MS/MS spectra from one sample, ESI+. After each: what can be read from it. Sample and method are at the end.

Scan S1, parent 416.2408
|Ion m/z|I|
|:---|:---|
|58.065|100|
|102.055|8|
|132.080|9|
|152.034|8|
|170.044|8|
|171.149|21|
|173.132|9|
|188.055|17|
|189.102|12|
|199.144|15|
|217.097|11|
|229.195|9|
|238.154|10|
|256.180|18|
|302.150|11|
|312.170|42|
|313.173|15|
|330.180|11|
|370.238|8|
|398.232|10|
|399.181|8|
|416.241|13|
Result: Ion formula probably C24H34NO5+. This scan alone may not settle the call. Eluted at 298 s.

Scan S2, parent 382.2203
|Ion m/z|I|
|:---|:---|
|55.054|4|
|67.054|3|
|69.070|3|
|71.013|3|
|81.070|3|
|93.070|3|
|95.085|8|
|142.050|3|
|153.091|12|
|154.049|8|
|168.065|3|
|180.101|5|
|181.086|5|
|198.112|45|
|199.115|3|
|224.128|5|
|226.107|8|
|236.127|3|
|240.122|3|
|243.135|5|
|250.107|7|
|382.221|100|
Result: Formula candidates: C20H32NO6+ (92% of fragment height). Fragments with one fitting formula: 168.065 C8H10NO3+, 154.049 C7H8NO3+, 142.050 C6H8NO3+, 95.085 C7H11+, 93.070 C7H9+, 81.070 C6H9+, 71.013 C3H3O2+, 69.070 C5H9+, 67.054 C5H7+, 55.054 C4H7+. Eluted at 293 s.

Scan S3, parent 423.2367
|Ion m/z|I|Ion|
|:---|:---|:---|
|81.070|4|C6H9+|
|95.049|6|C6H7O+|
|95.085|4|C7H11+|
|105.070|5|C8H9+|
|107.085|4|C8H11+|
|109.101|5|C8H13+|
|123.044|7|C7H7O2+|
|137.059|11|C8H9O2+|
|141.054|14|C7H9O3+|
|147.117|14|C11H15+|
|151.075|8|C9H11O2+|
|169.049|10|C8H9O4+|
|179.070|29|C10H11O3+|
|197.080|100|C10H13O4+|
|198.084|7||
|215.091|12|C10H15O5+|
|220.169|15||
|223.096|5|C12H15O4+|
|265.190|81||
|293.185|14||
|383.144|4||
|423.234|7|C23H35O7+ precursor|
Result: Ion formula probably C23H35O7+. Another ion of the same compound would help confirm this. Eluted at 298 s.

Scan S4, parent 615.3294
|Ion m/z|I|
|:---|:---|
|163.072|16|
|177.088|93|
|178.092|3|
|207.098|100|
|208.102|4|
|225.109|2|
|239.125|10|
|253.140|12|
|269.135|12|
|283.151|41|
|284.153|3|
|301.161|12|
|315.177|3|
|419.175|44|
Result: Unassigned. Eluted at 300 s.

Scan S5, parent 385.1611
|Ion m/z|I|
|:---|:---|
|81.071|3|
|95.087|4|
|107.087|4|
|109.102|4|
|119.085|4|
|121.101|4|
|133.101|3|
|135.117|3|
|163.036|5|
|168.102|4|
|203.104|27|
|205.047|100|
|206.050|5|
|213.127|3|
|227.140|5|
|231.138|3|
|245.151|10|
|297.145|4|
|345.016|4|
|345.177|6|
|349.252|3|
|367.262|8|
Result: Unassigned. Eluted at 299 s.

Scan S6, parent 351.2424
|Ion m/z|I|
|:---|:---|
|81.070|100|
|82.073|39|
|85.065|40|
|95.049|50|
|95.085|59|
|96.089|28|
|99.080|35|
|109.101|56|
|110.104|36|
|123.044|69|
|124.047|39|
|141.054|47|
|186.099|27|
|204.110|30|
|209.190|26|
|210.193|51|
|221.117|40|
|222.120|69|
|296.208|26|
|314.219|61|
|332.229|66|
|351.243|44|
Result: Fragments with one fitting formula: 141.054 C7H9O3+, 123.044 C7H7O2+, 109.101 C8H13+, 99.080 C6H11O+, 95.085 C7H11+, 95.049 C6H7O+, 85.065 C5H9O+, 81.070 C6H9+. Eluted at 291 s.

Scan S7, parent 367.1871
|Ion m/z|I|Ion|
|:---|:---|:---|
|69.033|1|C4H5O+|
|69.070|1|C5H9+|
|81.070|2|C6H9+|
|95.085|1|C7H11+|
|107.085|1|C8H11+|
|109.101|1|C8H13+|
|119.085|1|C9H11+|
|121.101|1|C9H13+|
|123.043|1|C7H7O2+|
|135.117|1|C10H15+|
|141.054|1|C7H9O3+|
|163.036|13|C7H8NaO3+|
|198.112|2||
|227.140|16|C14H20NaO+|
|228.144|1||
|268.167|1||
|313.216|1||
|330.213|1||
|331.224|1||
|348.224|1||
|349.241|1||
|367.187|100|C21H28NaO4+ precursor|
Result: Ion C21H28NaO4+, likely [M+Na]+ of C21H28O4; structure open. Eluted at 297 s.
Possible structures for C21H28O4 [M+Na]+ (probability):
- 16% CC1CC(=O)C2=C(O1)OC1(C)CCC3C(C)(C)C=CC(=O)C3(C)C1C2
- 9% CC1CC2=C(CC3C(C)(CCC4C(C)(C)C=CC(=O)C43C)O2)C(=O)O1
- 5% CC(C=O)=CCCC(C)C1=CCC2(C)OC3=C(CC12)C(=O)CCC3O
- 70% other

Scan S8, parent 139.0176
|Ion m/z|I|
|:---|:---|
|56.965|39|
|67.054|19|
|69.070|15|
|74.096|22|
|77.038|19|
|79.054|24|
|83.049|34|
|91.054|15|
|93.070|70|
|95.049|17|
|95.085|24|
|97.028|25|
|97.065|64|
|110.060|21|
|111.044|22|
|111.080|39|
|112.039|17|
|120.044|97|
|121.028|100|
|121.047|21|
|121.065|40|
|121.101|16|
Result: Likely calcium adduct ion: CaC4H7N2O+. This scan alone may not settle the call. Eluted at 300 s.

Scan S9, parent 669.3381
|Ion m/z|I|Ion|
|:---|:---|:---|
|177.088|6||
|185.054|3||
|207.099|9||
|217.080|12|C7H10N6NaO+|
|249.106|9|C8H14N6NaO2+|
|261.106|14|C9H14N6NaO2+|
|263.122|6|C9H16N6NaO2+|
|283.151|4||
|293.132|100||
|294.135|7||
|337.158|56||
|338.161|4||
|369.184|21||
|413.210|3||
|451.230|3||
|575.276|11||
|607.302|50|C22H40N12NaO7+ (C2H6O2 lost)|
|608.305|8||
|639.327|30|C23H44N12NaO8+ (CH2O lost)|
|640.330|5||
|669.339|5|C24H46N12NaO9+ precursor|
Result: Ion formula probably C24H46N12NaO9+. Eluted at 292 s.
Possible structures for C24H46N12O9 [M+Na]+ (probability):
- 18% COCN(COC)c1nc(NCOCNc2nc(N(COC)COC)nc(N(COC)COC)n2)nc(N(COC)COC)n1
- 82% other

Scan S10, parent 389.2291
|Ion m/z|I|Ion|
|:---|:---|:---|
|95.049|9|C6H7O+|
|95.085|6|C7H11+|
|105.070|7|C8H9+|
|107.085|6|C8H11+|
|109.101|11|C8H13+|
|119.085|12|C9H11+|
|123.044|9|C7H7O2+|
|133.101|7|C10H13+|
|141.054|9|C7H9O3+|
|145.101|6|C11H13+|
|147.117|9|C11H15+|
|163.036|39|C7H8NaO3+|
|189.163|11|C14H21+|
|221.117|7|C13H17O3+|
|231.171|23|C14H24NaO+|
|293.190|6|C21H25O+ (H9NaO4 lost)|
|311.200|12|C21H27O2+ (H7NaO3 lost)|
|329.210|19|C21H29O3+ (H5NaO2 lost)|
|334.008|7||
|349.047|6||
|371.219|8|C21H32NaO4+ (H2O lost)|
|389.230|100|C21H34NaO5+ precursor|
Result: Ion C21H34NaO5+, likely [M+Na]+ of C21H34O5; structure open. Eluted at 291 s.

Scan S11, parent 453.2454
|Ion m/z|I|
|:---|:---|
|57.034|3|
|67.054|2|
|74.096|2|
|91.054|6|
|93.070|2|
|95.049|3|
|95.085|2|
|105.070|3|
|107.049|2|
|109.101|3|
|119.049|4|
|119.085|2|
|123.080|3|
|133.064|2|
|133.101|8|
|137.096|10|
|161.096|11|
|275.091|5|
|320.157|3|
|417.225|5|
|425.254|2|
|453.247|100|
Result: Precursor loses 2 H2O to 417.225. Fragments with one fitting formula: 137.096 C9H13O+, 133.101 C10H13+, 123.080 C8H11O+, 119.085 C9H11+, 109.101 C8H13+, 107.049 C7H7O+, 105.070 C8H9+, 95.085 C7H11+, 95.049 C6H7O+, 93.070 C7H9+, 91.054 C7H7+, 74.096 C4H12N+, 67.054 C5H7+, 57.034 C3H5O+. Often a marker: 91.054 (benzyl or tropylium); isomers are possible. Eluted at 295 s.

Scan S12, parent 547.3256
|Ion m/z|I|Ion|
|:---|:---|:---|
|81.070|22|C6H9+|
|85.028|22|C4H5O2+|
|95.085|34|C7H11+|
|107.085|28|C8H11+|
|109.101|21|C8H13+|
|119.085|21|C9H11+|
|121.101|21|C9H13+|
|123.080|16|C8H11O+|
|133.101|17|C10H13+|
|135.117|29|C10H15+|
|145.101|17|C11H13+|
|147.116|26|C11H15+|
|159.117|17|C12H15+|
|201.163|19|C15H21+|
|215.179|18|C16H23+|
|231.138|18|C15H19O2+|
|349.252|23|C25H33O+|
|367.262|53|C25H35O2+|
|385.273|100|C25H37O3+|
|386.276|16||
|393.223|20||
|425.267|18|C27H37O4+|
Result: Ion C31H47O8+, likely [M+H]+ of C31H46O8; structure open. Eluted at 296 s.

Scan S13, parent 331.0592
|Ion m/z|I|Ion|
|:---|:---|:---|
|109.101|1||
|275.070|1||
|291.063|1||
|302.056|1||
|303.064|44|C19H11O4+ (CO lost)|
|304.068|5||
|331.059|100|C20H11O5+ precursor|
Result: Ion formula probably C20H11O5+. Eluted at 304 s.
Possible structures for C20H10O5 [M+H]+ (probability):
- 25% O=C1C(O)=c2c(c3ccc(=O)c4c(O)ccc2c4-3)-c2cccc(O)c21
- 75% other

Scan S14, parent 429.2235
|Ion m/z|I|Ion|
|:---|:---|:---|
|72.081|8||
|85.065|3|C5H9O+|
|95.085|2||
|205.047|12|C9H10NaO4+|
|214.107|4||
|247.166|65|C14H24NaO2+|
|248.170|7||
|253.195|2||
|256.180|2||
|269.189|3|C19H25O+|
|271.166|3|C16H24NaO2+|
|287.200|2||
|288.164|2||
|289.177|4|C16H26NaO3+|
|312.170|3||
|341.209|3|C20H30NaO3+ (C3H4O3 lost)|
|393.278|2||
|410.275|2||
|411.214|4|C23H32NaO5+ (H2O lost)|
|411.288|6||
|412.285|4||
|429.223|100|C23H34NaO6+ precursor|
Result: Ion formula probably C23H34NaO6+. Eluted at 300 s.

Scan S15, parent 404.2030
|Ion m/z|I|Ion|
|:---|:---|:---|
|81.070|3|C6H9+|
|93.070|2|C7H9+|
|95.085|3|C7H11+|
|97.065|2|C6H9O+|
|107.085|4|C8H11+|
|109.101|2|C8H13+|
|119.085|2|C9H11+|
|121.101|2|C9H13+|
|123.044|2|C7H7O2+|
|125.096|2|C8H13O+|
|133.101|2|C10H13+|
|135.116|2|C10H15+|
|145.101|3|C11H13+|
|147.116|2|C11H15+|
|159.116|2|C12H15+|
|187.148|3|C14H19+|
|248.170|2||
|249.172|2|C15H23NO2+•|
|327.194|4||
|363.063|3||
|385.197|3||
|404.203|100|C20H31NNaO6+ precursor|
Result: Ion formula probably C20H31NNaO6+. Another ion of the same compound would help confirm this. Eluted at 295 s.

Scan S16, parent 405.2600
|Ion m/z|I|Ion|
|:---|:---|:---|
|81.070|1|C6H9+|
|95.085|1|C7H11+|
|105.070|1|C8H9+|
|107.085|1|C8H11+|
|109.101|4|C8H13+|
|119.085|1|C9H11+|
|123.044|1|C7H7O2+|
|133.101|1|C10H13+|
|141.054|1|C7H9O3+|
|145.101|2|C11H13+|
|147.116|2|C11H15+|
|159.117|1|C12H15+|
|163.073|1|C8H12NaO2+|
|177.088|3|C9H14NaO2+|
|187.148|2|C14H19+|
|301.142|1||
|303.229|1|C18H32NaO2+|
|309.185|1||
|327.194|4||
|345.205|3||
|363.065|1||
|405.260|100|C22H38NaO5+ precursor|
Result: Ion C22H38NaO5+, likely [M+Na]+ of C22H38O5; structure open. Likely class: Prenol lipids. This scan alone may not settle the call. Eluted at 306 s.

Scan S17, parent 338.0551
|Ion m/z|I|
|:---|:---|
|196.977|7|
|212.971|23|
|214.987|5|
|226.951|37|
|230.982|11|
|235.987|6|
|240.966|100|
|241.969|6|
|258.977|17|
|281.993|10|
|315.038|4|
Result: Likely inorganic or metal-containing ion. Eluted at 292 s.

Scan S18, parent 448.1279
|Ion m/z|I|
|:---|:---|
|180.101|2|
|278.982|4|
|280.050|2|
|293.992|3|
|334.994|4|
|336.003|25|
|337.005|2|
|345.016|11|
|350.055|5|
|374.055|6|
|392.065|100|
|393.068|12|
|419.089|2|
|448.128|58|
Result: Likely metal adduct ion. Eluted at 300 s.

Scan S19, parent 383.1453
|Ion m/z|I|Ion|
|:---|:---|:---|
|81.071|2||
|93.071|1||
|95.087|3||
|107.086|2||
|109.101|1||
|119.087|1||
|121.101|2||
|123.116|1||
|145.101|1||
|147.116|1||
|153.091|1||
|168.101|3||
|189.164|1||
|198.112|3||
|216.039|5||
|227.141|1||
|243.135|5|C14H20NaO2+|
|323.124|51|C18H20NaO4+ (C2H4O2 lost)|
|324.128|5||
|383.144|100|C20H24NaO6+ precursor|
Result: Ion C20H24NaO6+, likely [M+Na]+ of C20H24O6; structure open. Eluted at 303 s.

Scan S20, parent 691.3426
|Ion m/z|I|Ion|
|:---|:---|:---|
|177.052|24|C8H10NaO3+|
|203.104|22|C11H16NaO2+|
|357.166|100|C19H26NaO5+|
|358.170|10||
Result: Ion formula probably C38H52NaO10+. Another ion of the same compound would help confirm this. Eluted at 289 s.

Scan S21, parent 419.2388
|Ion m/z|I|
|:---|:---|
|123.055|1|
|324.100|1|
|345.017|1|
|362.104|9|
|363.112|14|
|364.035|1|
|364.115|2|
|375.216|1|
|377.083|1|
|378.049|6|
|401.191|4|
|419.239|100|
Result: The ion is C22H36NaO6+. This scan alone may not settle the call. Eluted at 291 s.

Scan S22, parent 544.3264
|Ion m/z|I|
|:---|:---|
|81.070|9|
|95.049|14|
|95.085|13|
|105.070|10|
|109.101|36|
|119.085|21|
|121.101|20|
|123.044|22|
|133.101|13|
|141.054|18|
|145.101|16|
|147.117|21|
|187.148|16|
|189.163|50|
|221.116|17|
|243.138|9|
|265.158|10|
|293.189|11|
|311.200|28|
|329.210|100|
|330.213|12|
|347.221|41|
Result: Formula candidates: C31H46NO7+ (96% of fragment height). If C31H46NO7+: main product ions: 347.221 C21H31O4+, 329.210 C21H29O3+, 311.200 C21H27O2+, 293.189 C21H25O+, 265.158 C19H21O+, 243.138 C16H19O2+, 221.116 C13H17O3+, 189.163 C14H21+, 187.148 C14H19+, 147.117 C11H15+, 145.101 C11H13+, 141.054 C7H9O3+, 133.101 C10H13+, 123.044 C7H7O2+, 121.101 C9H13+, 119.085 C9H11+, 109.101 C8H13+, 105.070 C8H9+, 95.085 C7H11+, 95.049 C6H7O+, 81.070 C6H9+. Eluted at 295 s.

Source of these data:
Species: Alternaria
MS platform: Q Exactive
Extract: ethyl acetate
Time: 3 weeks
Material: fungal culture extract
Method: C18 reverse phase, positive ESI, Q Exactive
Data set: Chemical and Genetic Fungal Diversity
